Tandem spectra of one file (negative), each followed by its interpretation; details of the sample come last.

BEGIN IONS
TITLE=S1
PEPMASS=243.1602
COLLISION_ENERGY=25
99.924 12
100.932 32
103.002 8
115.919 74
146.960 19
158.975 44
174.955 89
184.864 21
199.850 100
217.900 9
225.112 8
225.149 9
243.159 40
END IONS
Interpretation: Reads as inorganic or metal-containing ion. The spectrum may be mixed. Elutes at 1.6 min.

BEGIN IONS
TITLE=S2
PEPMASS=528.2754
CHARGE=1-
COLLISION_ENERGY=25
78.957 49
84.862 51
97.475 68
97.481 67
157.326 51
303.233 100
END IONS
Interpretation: Tentative composition C26H43NO8P-. A better scan would help confirm this. Some main peaks are unassigned, so the spectrum may be mixed. Elutes at 1.6 min.

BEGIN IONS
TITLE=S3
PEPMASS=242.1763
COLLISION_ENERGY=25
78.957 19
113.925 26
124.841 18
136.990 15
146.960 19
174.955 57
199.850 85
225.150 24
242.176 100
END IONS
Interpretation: Reads as inorganic or metal-containing ion. Elutes at 1.7 min.

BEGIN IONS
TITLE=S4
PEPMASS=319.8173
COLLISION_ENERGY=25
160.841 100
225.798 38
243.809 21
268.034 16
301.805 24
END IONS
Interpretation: Reads as inorganic or metal-containing ion. Elutes at 1.4 min.

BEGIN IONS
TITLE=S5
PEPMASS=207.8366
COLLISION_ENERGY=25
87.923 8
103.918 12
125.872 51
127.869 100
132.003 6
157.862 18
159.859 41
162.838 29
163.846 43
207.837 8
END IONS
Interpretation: Reads as inorganic or metal-containing ion. Elutes at 1.6 min.

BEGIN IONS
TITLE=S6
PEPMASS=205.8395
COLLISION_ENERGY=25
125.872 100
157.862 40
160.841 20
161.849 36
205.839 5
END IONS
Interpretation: Reads as inorganic or metal-containing ion. Elutes at 1.5 min.

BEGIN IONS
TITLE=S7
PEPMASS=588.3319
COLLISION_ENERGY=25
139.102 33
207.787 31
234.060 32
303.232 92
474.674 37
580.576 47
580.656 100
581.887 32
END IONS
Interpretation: Tentative composition C29H51NO9P-. A better scan would help confirm this. Some main peaks are unassigned, so the spectrum may be mixed. Elutes at 1.4 min.

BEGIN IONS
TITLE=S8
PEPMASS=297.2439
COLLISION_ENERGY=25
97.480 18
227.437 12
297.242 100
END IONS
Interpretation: Ion formula C18H33O3-; adduct and structure open. A better scan would help confirm this. Elutes at 1.5 min.

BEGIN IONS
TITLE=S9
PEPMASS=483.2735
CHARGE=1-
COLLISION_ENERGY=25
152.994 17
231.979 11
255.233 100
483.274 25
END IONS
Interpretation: Probably LPG 16:0, C22H45O9P, as [M-H]-. Elutes at 1.4 min.
Annotated peaks: 255.233 C16H31O2-; 483.274 C22H44O9P- precursor

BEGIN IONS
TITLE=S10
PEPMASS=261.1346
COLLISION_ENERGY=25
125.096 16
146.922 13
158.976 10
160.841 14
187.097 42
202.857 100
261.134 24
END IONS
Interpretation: Tentative composition C12H21O6-. Some main peaks are unassigned, so the spectrum may be mixed. Elutes at 1.6 min.

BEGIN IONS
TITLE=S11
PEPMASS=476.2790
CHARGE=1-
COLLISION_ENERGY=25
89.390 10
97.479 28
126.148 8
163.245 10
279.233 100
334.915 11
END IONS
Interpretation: A weak lead: LPE 18:2, C23H44NO7P, [M-H]-. Elutes at 1.5 min.
Annotated peaks: 279.233 C18H31O2-

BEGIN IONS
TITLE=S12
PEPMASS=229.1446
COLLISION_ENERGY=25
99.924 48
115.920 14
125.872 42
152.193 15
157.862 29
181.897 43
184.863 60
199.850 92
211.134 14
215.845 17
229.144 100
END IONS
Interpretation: Tentative composition C12H21O4-. A better scan would help confirm this. Some main peaks are unassigned, so the spectrum may be mixed. The spectrum may be mixed. Elutes at 1.5 min.

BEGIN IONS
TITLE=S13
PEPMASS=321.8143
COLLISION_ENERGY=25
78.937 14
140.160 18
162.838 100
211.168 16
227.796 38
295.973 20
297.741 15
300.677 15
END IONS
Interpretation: Reads as inorganic or metal-containing ion. Elutes at 1.4 min.

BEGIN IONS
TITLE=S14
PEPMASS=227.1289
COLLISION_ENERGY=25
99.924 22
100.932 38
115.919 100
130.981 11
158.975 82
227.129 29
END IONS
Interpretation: Reads as inorganic or metal-containing ion. The spectrum may be mixed. Elutes at 1.7 min.

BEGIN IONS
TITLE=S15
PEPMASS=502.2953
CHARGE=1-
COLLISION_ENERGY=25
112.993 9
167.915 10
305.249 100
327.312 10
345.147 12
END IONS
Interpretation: A weak lead: LPE 20:3, C25H46NO7P, [M-H]-. A better scan would help confirm this. Elutes at 1.6 min.
Annotated peaks: 305.249 C20H33O2-; 345.147 C16H26O6P-

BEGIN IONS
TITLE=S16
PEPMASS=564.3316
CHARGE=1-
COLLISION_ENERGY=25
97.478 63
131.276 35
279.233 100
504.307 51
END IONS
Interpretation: Ion C27H51NO9P-, likely [M+HCOO]- of C26H50NO7P; structure open. Elutes at 1.4 min.

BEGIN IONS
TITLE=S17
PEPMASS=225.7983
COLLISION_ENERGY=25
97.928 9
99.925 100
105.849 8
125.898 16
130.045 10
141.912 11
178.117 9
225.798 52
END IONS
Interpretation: Reads as inorganic or metal-containing ion. Elutes at 1.4 min.

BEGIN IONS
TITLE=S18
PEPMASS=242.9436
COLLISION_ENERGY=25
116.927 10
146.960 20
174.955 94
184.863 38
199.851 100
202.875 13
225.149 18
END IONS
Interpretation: Reads as inorganic or metal-containing ion. The spectrum may be mixed. Elutes at 1.7 min.

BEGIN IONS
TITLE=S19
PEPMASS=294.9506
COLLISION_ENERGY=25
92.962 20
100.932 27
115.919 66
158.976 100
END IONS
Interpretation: Reads as inorganic or metal-containing ion. A better scan would help confirm this. Elutes at 1.6 min.

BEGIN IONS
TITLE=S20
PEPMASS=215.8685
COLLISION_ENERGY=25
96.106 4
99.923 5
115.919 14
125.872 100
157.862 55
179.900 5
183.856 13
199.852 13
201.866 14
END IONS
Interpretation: Reads as inorganic or metal-containing ion. The spectrum may be mixed. Elutes at 1.5 min.

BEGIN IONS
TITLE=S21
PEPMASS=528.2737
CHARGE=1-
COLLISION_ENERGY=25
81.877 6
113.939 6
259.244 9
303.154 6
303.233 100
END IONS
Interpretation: Ion C26H43NO8P-, likely [M-H]- of C26H44NO8P; structure open. A better scan would help confirm this. Elutes at 1.5 min.
Ranked candidates for C26H44NO8P [M-H]-: CCCCCC=CCC=CCC=CCC=CCCCC(=O)OC(COC=O)COP(=O)(O)OCCN (in silico): 9%; CCCCCC=CCC=CCC=CCC=CCCCC(=O)OCC(COP(=O)(O)OCCN)OC=O (in silico): 4%; other: 87%
Annotated peaks: 303.233 C20H31O2-

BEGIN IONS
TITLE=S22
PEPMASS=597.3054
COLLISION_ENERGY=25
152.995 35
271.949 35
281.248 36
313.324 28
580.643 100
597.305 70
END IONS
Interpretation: Tentative composition C27H50O12P-. A better scan would help confirm this. Some main peaks are unassigned, so the spectrum may be mixed. Elutes at 1.5 min.

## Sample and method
Sample origin: Homo sapiens
Acquired on: Thermo Q Exactive Orbitrap
Study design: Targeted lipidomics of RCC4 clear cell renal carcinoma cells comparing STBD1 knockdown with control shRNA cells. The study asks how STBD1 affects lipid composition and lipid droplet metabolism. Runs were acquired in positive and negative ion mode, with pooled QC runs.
Material: renal cancer cells
Genotype: STBD1 knockdown (shSTBD1)
Medium: DMEM with 10% fetal bovine serum
Extract: methanol-chloroform lipid extraction
Method: negative ion mode
Strain: RCC4
Data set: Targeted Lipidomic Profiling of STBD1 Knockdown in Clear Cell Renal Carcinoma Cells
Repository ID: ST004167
